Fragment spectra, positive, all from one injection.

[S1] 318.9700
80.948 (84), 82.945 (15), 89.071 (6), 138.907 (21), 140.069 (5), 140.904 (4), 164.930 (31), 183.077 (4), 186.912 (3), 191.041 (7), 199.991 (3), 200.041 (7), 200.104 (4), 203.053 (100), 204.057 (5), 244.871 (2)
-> Neutral losses: C6H12O6 to 138.907. By mass alone: 89.071 C3H9N2O+. It comes off at 30 s.

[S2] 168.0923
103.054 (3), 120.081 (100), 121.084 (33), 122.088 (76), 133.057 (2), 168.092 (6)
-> Neutral losses: CH2O2 to 122.088. It comes off at 64 s.

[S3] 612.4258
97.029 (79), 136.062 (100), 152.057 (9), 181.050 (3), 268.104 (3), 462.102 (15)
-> By mass alone: 136.062 C5H6N5+, 97.029 C5H5O2+. Possible markers: 136.062 (protonated adenine). It comes off at 64 s.

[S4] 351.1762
58.066 (11, C3H8N+), 70.065 (12, C4H8N+), 72.081 (14, C4H10N+), 84.045 (3), 84.081 (8, C5H10N+), 85.029 (10, C4H5O2+), 86.060 (100, C4H8NO+), 86.097 (5, C5H12N+), 87.063 (4), 118.087 (28, C5H12NO2+), 120.081 (8, C8H10N+), 122.060 (5, C7H8NO+), 129.102 (4), 143.118 (15, C7H15N2O+), 166.086 (9, C9H12NO2+ (C5H15NO6 lost)), 185.129 (17, C9H17N2O2+ (C5H10O6 lost)), 189.124 (43, C8H17N2O3+ (C6H10O5 lost)), 213.124 (4, C10H17N2O3+ (C4H10O5 lost)), 221.128 (4), 231.134 (83, C10H19N2O4+ (C4H8O4 lost)), 232.138 (14), 267.134 (25, C13H19N2O4+ (CH8O4 lost))
-> Ion C14H27N2O8+, likely [M+H]+ of C14H26N2O8; structure open. Likely class: Carboxylic acids and derivatives. It comes off at 66 s.

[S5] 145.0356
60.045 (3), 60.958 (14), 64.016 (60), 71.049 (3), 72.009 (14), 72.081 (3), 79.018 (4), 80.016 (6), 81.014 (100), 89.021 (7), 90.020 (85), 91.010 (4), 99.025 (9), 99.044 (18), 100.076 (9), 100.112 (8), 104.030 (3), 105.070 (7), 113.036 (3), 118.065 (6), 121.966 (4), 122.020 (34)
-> By mass alone: 99.044 C5H7O2+. It comes off at 87 s.

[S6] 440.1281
70.065 (82, C4H8N+), 84.081 (6, C5H10N+), 86.097 (11, C5H12N+), 116.071 (23, C5H10NO2+), 129.103 (6, C6H13N2O+), 178.087 (23, C10H12NO2+), 182.043 (9, C6H9NNaO4+), 183.150 (9, C10H19N2O+), 186.861 (5), 205.004 (5), 213.124 (47, C10H17N2O3+), 230.114 (100, C9H16N3O4+), 265.079 (11, C10H14N2NaO5+ (C6H9NO5 lost)), 293.074 (7, C11H14N2NaO6+ (C5H9NO4 lost)), 311.086 (41, C11H16N2NaO7+ (C5H7NO3 lost)), 321.145 (10), 433.508 (7), 440.128 (77, C16H23N3NaO10+ precursor)
-> Ion C16H23N3NaO10+, likely [M+Na]+ of C16H23N3O10; structure open. Another ion of the same compound would help confirm this. It comes off at 123 s.

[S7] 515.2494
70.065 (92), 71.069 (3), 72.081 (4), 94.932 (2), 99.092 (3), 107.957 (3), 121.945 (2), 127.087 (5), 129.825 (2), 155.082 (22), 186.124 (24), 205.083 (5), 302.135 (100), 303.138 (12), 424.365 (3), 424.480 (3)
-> By mass alone: 155.082 C7H11N2O2+, 70.065 C4H8N+. Possible markers: 70.065 (proline immonium). It comes off at 125 s.

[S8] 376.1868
70.065 (100, C4H8N+), 71.069 (3), 72.081 (19, C4H10N+), 84.045 (8, C4H6NO+), 84.081 (18, C5H10N+), 86.097 (34, C5H12N+), 110.072 (11, C5H8N3+), 112.076 (48, C6H10NO+), 116.071 (35, C5H10NO2+), 120.081 (7, C8H10N+), 129.102 (18, C6H13N2O+), 130.050 (3), 136.076 (23, C8H10NO+), 143.118 (3), 148.061 (2), 156.077 (3), 215.139 (17, C10H19N2O3+ (C9H7NO2 lost)), 233.129 (46, C13H17N2O2+ (C6H9NO3 lost)), 235.144 (3), 257.150 (41, C12H21N2O4+ (C7H5NO lost)), 261.124 (20, C14H17N2O3+ (C5H9NO2 lost)), 341.171 (25)
-> [M+H]+ of C19H25N3O5; a weak lead is Pro-Tyr-Pro, O=C(NC(Cc1ccc(O)cc1)C(=O)N1CCCC1C(=O)O)C1CCCN1 or something close to it. It comes off at 180 s.
Ranked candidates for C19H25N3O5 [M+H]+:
- Pro-Tyr-Pro, O=C(NC(Cc1ccc(O)cc1)C(=O)N1CCCC1C(=O)O)C1CCCN1 (41%)
- none of these (59%)

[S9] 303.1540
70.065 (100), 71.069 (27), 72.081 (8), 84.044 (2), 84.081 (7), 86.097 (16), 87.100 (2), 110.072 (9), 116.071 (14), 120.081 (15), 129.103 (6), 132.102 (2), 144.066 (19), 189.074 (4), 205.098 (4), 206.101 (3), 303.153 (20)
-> By mass alone: 144.066 C6H10NO3+, 129.103 C6H13N2O+, 120.081 C8H10N+, 116.071 C5H10NO2+, 110.072 C5H8N3+, 86.097 C5H12N+, 84.081 C5H10N+, 72.081 C4H10N+, 70.065 C4H8N+. Possible markers: 86.097 (leucine or isoleucine immonium), 70.065 (proline immonium). It comes off at 192 s.

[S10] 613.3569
70.065 (100, C4H8N+), 72.081 (16, C4H10N+), 86.097 (27, C5H12N+), 98.060 (3), 102.055 (9, C4H8NO2+), 116.071 (3), 130.050 (3), 155.082 (37, C7H11N2O2+), 169.134 (12, C9H17N2O+), 187.072 (4), 197.129 (10, C10H17N2O2+), 229.155 (16, C11H21N2O3+), 230.113 (16, C9H16N3O4+), 231.171 (3), 244.130 (3), 256.130 (9, C11H18N3O4+), 284.124 (40, C12H18N3O5+), 285.128 (5), 369.214 (8), 383.193 (11, C17H27N4O6+), 468.287 (2), 496.277 (3)
-> Ion C28H49N6O9+, likely [M+H]+ of C28H48N6O9; structure open. This scan alone may not settle the call. It comes off at 227 s.

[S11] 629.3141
70.065 (100, C4H8N+), 71.069 (4), 72.081 (7, C4H10N+), 84.044 (3), 86.096 (11, C5H12N+), 102.055 (4, C4H8NO2+), 127.087 (4, C6H11N2O+), 129.102 (3), 155.082 (39, C7H11N2O2+), 159.076 (8, C6H11N2O3+), 187.072 (11, C7H11N2O4+), 197.129 (4), 229.155 (17, C11H21N2O3+), 230.159 (3), 243.133 (14, C9H17N5O3+•), 256.129 (4, C11H18N3O4+), 284.124 (35, C12H18N3O5+), 302.135 (4), 397.208 (3), 415.219 (64), 416.221 (7), 486.353 (3)
-> Ion C27H45N6O11+, likely [M+H]+ of C27H44N6O11; structure open. It comes off at 228 s.

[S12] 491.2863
70.065 (89, C4H8N+), 71.069 (3), 72.081 (6, C4H10N+), 86.097 (8, C5H12N+), 104.053 (11), 116.071 (8, C5H10NO2+), 120.081 (15, C8H10N+), 129.103 (2), 136.076 (13, C8H10NO+), 183.150 (2), 217.134 (2), 229.155 (100, C11H21N2O3+), 230.158 (16), 235.144 (12, C13H19N2O2+), 245.128 (2), 263.139 (8, C14H19N2O3+), 376.170 (6)
-> Ion C25H39N4O6+, likely [M+H]+ of C25H38N4O6; structure open. It comes off at 267 s.
Ranked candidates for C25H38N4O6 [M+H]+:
- tyrosyl-l-valyl-l-prolyl-l-leucine, CC(C)CC(NC(=O)C1CCCN1C(=O)C(NC(=O)C(N)Cc1ccc(O)cc1)C(C)C)C(=O)O (18%)
- CCC(C)C(NC(=O)C1CCCN1C(=O)C(NC(=O)C(N)Cc1ccc(O)cc1)C(C)C)C(=O)O (in silico) (3%)
- none of these (79%)

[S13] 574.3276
69.026 (5), 70.065 (100, C4H8N+), 72.081 (15, C4H10N+), 84.081 (5, C5H10N+), 86.097 (26, C5H12N+), 104.053 (18, C4H10NS+), 110.072 (7, C5H8N3+), 116.071 (5, C5H10NO2+), 120.081 (6, C8H10N+), 182.151 (4), 183.149 (6, C10H19N2O+), 211.145 (5, C11H19N2O2+), 213.124 (10, C10H17N2O3+), 223.155 (7), 229.155 (68, C11H21N2O3+), 294.728 (5), 337.047 (6), 343.116 (6), 376.799 (5), 381.103 (5), 397.896 (5), 505.569 (5)
-> Tentative composition C26H48N5O7S+. It comes off at 277 s.

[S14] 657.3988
70.065 (80, C4H8N+), 72.081 (12, C4H10N+), 86.097 (9, C5H12N+), 126.055 (9, C6H8NO2+), 130.947 (5), 169.134 (6, C9H17N2O+), 171.149 (8, C9H19N2O+), 176.158 (5), 189.038 (5), 199.145 (8, C10H19N2O2+), 202.786 (6), 238.762 (5), 259.895 (5), 263.139 (67, C14H19N2O3+), 317.061 (6), 332.401 (5), 352.124 (5), 360.192 (100, C19H26N3O4+), 361.195 (21), 496.345 (6), 564.715 (7), 641.684 (7)
-> [M+H]+ of C34H52N6O7; a weak lead is CC(C)C(N)C(=O)NC(C(=O)NC(C(=O)N1CCCC1C(=O)N1CCCC1C(=O)NC(Cc1ccccc1)C(=O)O)C(C)C)C(C)C or something close to it. Likely class: Polypeptides. It comes off at 288 s.
Ranked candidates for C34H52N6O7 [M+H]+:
- CC(C)C(N)C(=O)NC(C(=O)NC(C(=O)N1CCCC1C(=O)N1CCCC1C(=O)NC(Cc1ccccc1)C(=O)O)C(C)C)C(C)C (65%)
- none of these (35%)

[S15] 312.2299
50.006 (4), 80.984 (4), 98.984 (100, H4O4P+), 129.043 (5), 140.011 (9), 155.047 (18, C4H12O4P+ (C10H23N lost)), 211.110 (11, C8H20O4P+ (C6H15N lost)), 213.272 (4), 221.183 (5)
-> Ion C14H35NO4P+, likely [M+NH4]+ of C14H31O4P; structure open. Likely class: Organic phosphoric acids and derivatives. It comes off at 385 s.
Ranked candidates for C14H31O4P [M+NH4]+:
- dibutyl hexyl phosphate, CCCCCCOP(=O)(OCCCC)OCCCC (11%)
- butyl ethyl octyl phosphate, CCCCCCCCOP(=O)(OCC)OCCCC (4%)
- none of these (85%)

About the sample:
Organism: Staphylococcus aureus
Acquired on: Q Exactive
Preparation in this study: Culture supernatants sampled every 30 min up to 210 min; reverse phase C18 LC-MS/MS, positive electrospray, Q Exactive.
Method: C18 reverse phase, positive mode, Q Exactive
Time: 060 min
Medium: RPMI + 10% LB
Material: culture supernatant
Project: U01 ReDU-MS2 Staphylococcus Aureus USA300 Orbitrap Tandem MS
Keywords: RPMI, CA-MHB, Exo-metabolomics
